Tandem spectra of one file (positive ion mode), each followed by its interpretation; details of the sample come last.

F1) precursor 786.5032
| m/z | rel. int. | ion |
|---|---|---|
| 120.965 | 492 |  |
| 123.112 | 31 |  |
| 125.002 | 29 |  |
| 138.975 | 48 |  |
| 145.102 | 37 |  |
| 146.001 | 66 | C4H5NO3P+ |
| 146.977 | 33 |  |
| 148.003 | 29 |  |
| 164.008 | 993 | C2H8NNaO4P+ |
| 182.018 | 38 |  |
| 184.073 | 373 |  |
| 185.072 | 36 |  |
| 199.146 | 29 |  |
| 216.919 | 61 |  |
| 226.950 | 102 |  |
| 365.151 | 31 |  |
| 415.226 | 94 |  |
| 433.217 | 52 |  |
| 447.434 | 42 |  |
| 486.225 | 34 |  |
| 487.210 | 85 |  |
| 623.388 | 39 |  |
| 623.499 | 270 |  |
| 624.501 | 121 |  |
| 645.306 | 40 |  |
| 645.356 | 63 | C34H55NaO8P+ |
| 645.483 | 999 | C41H66NaO4+ |
| 646.489 | 430 |  |
| 647.429 | 33 |  |
| 647.492 | 114 |  |
| 663.488 | 43 |  |
| 664.493 | 29 |  |
| 743.460 | 444 | C41H69NaO8P+ |
| 744.464 | 168 |  |
| 745.448 | 38 |  |
| 786.507 | 380 | C43H74NNaO8P+ (precursor) |
ID: The ion is C43H74NNaO8P+. This scan alone may not settle the call. Observed at 9.2 min.

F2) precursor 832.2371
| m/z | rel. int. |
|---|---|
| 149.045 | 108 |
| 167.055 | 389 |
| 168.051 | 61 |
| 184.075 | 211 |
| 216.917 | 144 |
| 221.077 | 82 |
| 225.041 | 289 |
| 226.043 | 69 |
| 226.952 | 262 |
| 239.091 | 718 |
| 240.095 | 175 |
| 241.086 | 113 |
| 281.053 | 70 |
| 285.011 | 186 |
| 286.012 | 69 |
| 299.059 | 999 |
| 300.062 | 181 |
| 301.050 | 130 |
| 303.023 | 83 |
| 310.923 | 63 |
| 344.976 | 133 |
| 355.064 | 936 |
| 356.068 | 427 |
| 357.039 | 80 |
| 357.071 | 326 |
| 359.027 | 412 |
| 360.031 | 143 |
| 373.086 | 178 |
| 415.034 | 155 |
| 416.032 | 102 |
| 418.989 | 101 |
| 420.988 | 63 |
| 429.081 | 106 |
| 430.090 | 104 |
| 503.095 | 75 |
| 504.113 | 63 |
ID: Likely siloxane background ion. Observed at 9.2 min.

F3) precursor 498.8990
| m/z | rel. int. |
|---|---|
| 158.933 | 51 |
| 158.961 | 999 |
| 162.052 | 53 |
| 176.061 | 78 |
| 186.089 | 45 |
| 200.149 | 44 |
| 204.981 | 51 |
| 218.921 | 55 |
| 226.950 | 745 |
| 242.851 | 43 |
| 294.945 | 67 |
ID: Likely inorganic or metal-containing ion. Observed at 9.4 min.

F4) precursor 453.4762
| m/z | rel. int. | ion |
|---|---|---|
| 186.221 | 257 | C12H28N+ |
| 187.223 | 31 |  |
| 214.202 | 13 |  |
| 214.252 | 358 | C14H32N+ |
| 215.256 | 52 |  |
| 216.255 | 7 |  |
| 229.225 | 10 |  |
| 242.283 | 228 | C16H36N+ |
| 243.287 | 38 |  |
| 257.256 | 9 |  |
| 453.475 | 999 | C29H61N2O+ (precursor) |
ID: Likely 1-dodecyl-3-hexadecylurea, CCCCCCCCCCCCCCCCNC(=O)NCCCCCCCCCCCC or a close isomer (C29H60N2O, [M+H]+). Class: Organic carbonic acids and derivatives. Observed at 9.6 min.
Possible structures for C29H60N2O [M+H]+ (probability): 1-dodecyl-3-hexadecylurea, CCCCCCCCCCCCCCCCNC(=O)NCCCCCCCCCCCC, p=0.74; none of these, p=0.26

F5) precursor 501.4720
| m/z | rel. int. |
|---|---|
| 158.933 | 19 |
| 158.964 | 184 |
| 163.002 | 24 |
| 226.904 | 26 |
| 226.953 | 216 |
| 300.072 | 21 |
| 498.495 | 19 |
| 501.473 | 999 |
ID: Tentative composition C31H62N2NaO+. This ion alone may not settle the call. Observed at 9.6 min.

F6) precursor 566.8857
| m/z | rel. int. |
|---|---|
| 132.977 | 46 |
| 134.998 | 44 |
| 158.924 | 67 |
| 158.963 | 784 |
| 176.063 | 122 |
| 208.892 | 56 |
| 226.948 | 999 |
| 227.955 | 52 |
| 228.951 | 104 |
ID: Likely inorganic or metal-containing ion. Observed at 9.8 min.

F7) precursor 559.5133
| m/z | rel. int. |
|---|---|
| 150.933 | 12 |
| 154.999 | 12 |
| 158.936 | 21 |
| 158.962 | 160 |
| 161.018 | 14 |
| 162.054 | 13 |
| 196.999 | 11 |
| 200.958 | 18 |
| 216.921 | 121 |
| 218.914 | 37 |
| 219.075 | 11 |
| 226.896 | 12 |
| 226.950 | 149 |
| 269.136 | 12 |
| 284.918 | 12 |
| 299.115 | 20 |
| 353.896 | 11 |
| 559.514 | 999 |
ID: Likely inorganic or metal-containing ion. Observed at 9.8 min.

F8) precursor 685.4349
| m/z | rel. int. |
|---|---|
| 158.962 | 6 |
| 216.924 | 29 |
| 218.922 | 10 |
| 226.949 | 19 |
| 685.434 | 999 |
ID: The ion is C42H63NaO4P+. This ion alone may not settle the call. Observed at 9.9 min.

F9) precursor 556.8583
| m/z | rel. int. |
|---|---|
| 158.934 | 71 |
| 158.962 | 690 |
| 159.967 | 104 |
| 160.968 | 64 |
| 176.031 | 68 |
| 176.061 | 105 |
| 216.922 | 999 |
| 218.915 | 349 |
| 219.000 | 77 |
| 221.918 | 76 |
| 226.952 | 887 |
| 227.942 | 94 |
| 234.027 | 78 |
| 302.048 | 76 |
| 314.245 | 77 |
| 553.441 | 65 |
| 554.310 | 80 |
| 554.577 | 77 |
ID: Likely inorganic or metal-containing ion. Observed at 9.9 min.

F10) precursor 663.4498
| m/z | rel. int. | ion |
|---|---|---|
| 158.968 | 26 |  |
| 200.947 | 52 |  |
| 206.900 | 23 |  |
| 211.162 | 24 |  |
| 216.923 | 24 |  |
| 226.953 | 55 |  |
| 234.959 | 25 |  |
| 252.966 | 35 |  |
| 309.239 | 27 |  |
| 311.292 | 139 |  |
| 326.746 | 24 |  |
| 327.063 | 23 |  |
| 327.249 | 22 |  |
| 383.149 | 58 |  |
| 384.137 | 33 |  |
| 390.779 | 28 |  |
| 392.929 | 22 |  |
| 439.110 | 48 |  |
| 439.204 | 306 | C26H32O4P+ |
| 440.128 | 23 |  |
| 440.209 | 72 |  |
| 441.209 | 27 |  |
| 495.093 | 29 |  |
| 495.262 | 999 | C30H40O4P+ |
| 496.269 | 324 |  |
| 497.269 | 80 |  |
| 551.231 | 63 |  |
| 551.328 | 357 | C34H48O4P+ |
| 552.247 | 36 |  |
| 552.329 | 224 |  |
| 553.329 | 30 |  |
| 607.388 | 151 | C38H56O4P+ |
| 608.337 | 32 |  |
| 608.382 | 56 |  |
| 661.417 | 27 |  |
| 663.449 | 44 | C42H64O4P+ (precursor) |
ID: Tentatively Tris(2,4-di-tert-butylphenyl)phosphate, CC(C)(C)c1ccc(OP(=O)(Oc2ccc(C(C)(C)C)cc2C(C)(C)C)Oc2ccc(C(C)(C)C)cc2C(C)(C)C)c(C(C)(C)C)c1 or a related isomer (C42H63O4P, [M+H]+). This scan alone may not settle the call. Observed at 9.9 min.
Possible structures for C42H63O4P [M+H]+ (probability): Tris(2,4-di-tert-butylphenyl)phosphate, CC(C)(C)c1ccc(OP(=O)(Oc2ccc(C(C)(C)C)cc2C(C)(C)C)Oc2ccc(C(C)(C)C)cc2C(C)(C)C)c(C(C)(C)C)c1, p=0.42; tris(2,6-ditert-butylphenyl) phosphate, CC(C)(C)c1cccc(C(C)(C)C)c1OP(=O)(Oc1c(C(C)(C)C)cccc1C(C)(C)C)Oc1c(C(C)(C)C)cccc1C(C)(C)C, p=0.04; tris(2,5-ditert-butylphenyl) phosphate, CC(C)(C)c1ccc(C(C)(C)C)c(OP(=O)(Oc2cc(C(C)(C)C)ccc2C(C)(C)C)Oc2cc(C(C)(C)C)ccc2C(C)(C)C)c1, p=0.03; none of these, p=0.51

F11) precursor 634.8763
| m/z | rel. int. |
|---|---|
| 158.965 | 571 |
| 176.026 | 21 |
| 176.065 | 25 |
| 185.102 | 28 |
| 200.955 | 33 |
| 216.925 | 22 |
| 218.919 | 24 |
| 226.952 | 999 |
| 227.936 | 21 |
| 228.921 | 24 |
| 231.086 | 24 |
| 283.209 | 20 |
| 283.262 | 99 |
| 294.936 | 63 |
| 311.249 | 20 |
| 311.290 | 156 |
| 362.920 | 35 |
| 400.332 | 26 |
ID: Likely inorganic or metal-containing ion. Observed at 10.1 min.

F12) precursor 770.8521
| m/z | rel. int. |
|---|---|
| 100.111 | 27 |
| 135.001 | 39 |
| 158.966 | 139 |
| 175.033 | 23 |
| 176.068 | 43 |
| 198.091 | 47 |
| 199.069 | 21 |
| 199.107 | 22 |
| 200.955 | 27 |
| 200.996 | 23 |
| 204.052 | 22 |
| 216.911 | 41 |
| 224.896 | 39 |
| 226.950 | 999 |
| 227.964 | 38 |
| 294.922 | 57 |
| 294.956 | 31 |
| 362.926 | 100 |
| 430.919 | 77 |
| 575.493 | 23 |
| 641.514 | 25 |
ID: Probably not a sample metabolite as such: salt cluster ion, C11H7O18F6Na10+. Observed at 10.1 min.

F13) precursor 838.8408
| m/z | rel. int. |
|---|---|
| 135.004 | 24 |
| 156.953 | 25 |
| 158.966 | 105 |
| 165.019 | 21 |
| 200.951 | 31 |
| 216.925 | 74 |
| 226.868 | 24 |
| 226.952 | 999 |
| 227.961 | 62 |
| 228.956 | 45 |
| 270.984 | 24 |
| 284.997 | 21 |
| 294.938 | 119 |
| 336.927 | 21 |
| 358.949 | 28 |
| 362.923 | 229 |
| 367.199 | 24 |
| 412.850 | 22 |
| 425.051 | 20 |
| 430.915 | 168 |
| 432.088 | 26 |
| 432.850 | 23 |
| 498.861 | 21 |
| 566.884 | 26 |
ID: Probably not a sample metabolite as such: salt cluster ion, C12H8O20F6Na11+. Observed at 10.1 min.

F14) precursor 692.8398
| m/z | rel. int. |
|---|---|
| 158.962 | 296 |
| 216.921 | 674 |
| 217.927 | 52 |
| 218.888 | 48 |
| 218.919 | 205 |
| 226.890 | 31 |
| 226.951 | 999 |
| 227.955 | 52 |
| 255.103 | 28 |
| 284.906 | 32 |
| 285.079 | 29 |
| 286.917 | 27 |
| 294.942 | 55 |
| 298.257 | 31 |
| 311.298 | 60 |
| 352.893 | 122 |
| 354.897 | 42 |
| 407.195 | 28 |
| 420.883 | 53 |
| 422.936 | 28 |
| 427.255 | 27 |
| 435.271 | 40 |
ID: Likely inorganic or metal-containing ion. Observed at 10.1 min.

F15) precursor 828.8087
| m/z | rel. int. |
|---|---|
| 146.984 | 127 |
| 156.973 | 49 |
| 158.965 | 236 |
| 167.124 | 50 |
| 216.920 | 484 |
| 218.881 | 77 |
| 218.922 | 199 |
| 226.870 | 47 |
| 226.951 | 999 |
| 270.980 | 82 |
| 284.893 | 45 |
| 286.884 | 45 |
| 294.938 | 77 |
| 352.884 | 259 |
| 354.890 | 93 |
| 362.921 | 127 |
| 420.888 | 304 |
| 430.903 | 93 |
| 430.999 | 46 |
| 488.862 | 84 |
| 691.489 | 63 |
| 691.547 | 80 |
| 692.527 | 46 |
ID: Probably not a sample metabolite as such: salt cluster ion, C11H11O22ClNa13+. Observed at 10.1 min.

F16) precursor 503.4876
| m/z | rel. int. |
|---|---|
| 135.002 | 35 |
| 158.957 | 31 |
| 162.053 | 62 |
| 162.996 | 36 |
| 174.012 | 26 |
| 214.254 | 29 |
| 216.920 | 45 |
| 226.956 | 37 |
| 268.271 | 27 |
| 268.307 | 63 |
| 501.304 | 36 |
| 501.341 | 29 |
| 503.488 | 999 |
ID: The ion is C31H64N2NaO+. This ion alone may not settle the call. Observed at 10.1 min.

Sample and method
Source given for the study: animalia
Mass spectrometer: maXis
Preparation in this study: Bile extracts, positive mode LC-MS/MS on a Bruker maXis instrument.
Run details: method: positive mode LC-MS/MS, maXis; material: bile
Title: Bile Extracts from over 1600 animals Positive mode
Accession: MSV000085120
